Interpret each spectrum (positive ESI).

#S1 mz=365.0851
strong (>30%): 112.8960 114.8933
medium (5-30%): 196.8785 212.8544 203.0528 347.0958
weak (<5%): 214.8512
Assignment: Ion formula probably C15H18NaO9+. A better scan would help confirm this. RT = 0.3 min

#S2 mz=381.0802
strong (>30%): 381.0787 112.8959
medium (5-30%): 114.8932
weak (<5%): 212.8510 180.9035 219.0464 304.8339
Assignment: Likely inorganic or metal-containing ion. (p = 0.80). RT = 0.3 min

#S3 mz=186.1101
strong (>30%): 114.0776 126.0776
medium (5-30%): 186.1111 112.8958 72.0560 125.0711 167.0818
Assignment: Ion formula C7H17NNaO3+; adduct and structure open. Another ion of the same compound would help confirm this. Much of the strong signal is not assigned to this ion. RT = 0.3 min

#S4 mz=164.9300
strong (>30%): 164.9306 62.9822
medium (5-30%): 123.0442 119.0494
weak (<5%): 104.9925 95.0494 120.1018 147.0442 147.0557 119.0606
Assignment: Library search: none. Formula: undetermined. RT = 0.3 min

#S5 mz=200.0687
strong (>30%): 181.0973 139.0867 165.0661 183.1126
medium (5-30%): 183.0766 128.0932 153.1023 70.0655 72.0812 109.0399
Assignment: Ion formula probably C7H15KNO3+. Another ion of the same compound would help confirm this. RT = 0.3 min

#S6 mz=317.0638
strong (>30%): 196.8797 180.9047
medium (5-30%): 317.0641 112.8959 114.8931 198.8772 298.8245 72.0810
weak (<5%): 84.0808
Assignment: Likely inorganic or metal-containing ion. (p = 0.80). RT = 0.3 min

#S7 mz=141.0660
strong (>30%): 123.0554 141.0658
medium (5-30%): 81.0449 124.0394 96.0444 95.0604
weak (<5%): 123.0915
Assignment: Tentatively imidazole propionate, O=C(O)CCc1c[nH]cn1 (C6H8N2O2, [M+H]+). Class: Azoles. (p = 0.52). RT = 0.3 min.
Assigned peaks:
- 81.0449 = C4H5N2+ loss of C2H4O2
- 95.0604 = C5H7N2+ loss of CH2O2
- 96.0444 = C5H6NO+ loss of CH3NO
- 123.0554 = C6H7N2O+ loss of H2O
- 124.0394 = C6H6NO2+ loss of NH3
- 141.0658 = C6H9N2O2+ (precursor)
Possible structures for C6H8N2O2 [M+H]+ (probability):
- imidazole propionate, O=C(O)CCc1c[nH]cn1 (52%)
- 2-(1,2-dihydropyrazin-2-yl)acetic acid, O=C(O)CC1C=NC=CN1 (5%)
- none of these (43%)

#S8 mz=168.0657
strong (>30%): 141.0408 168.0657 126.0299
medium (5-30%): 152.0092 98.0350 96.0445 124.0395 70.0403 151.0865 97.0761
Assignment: Ion formula probably C8H10NO3+. RT = 0.3 min

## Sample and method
Source: Homo sapiens
Instrument: Q Exactive
Study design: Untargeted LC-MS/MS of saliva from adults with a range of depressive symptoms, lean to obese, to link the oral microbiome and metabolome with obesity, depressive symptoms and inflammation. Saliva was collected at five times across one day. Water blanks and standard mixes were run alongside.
Time: 16:00 h
Material: saliva
Extract: 80% methanol
Data set: SEED - Saliva Dataset
Accession: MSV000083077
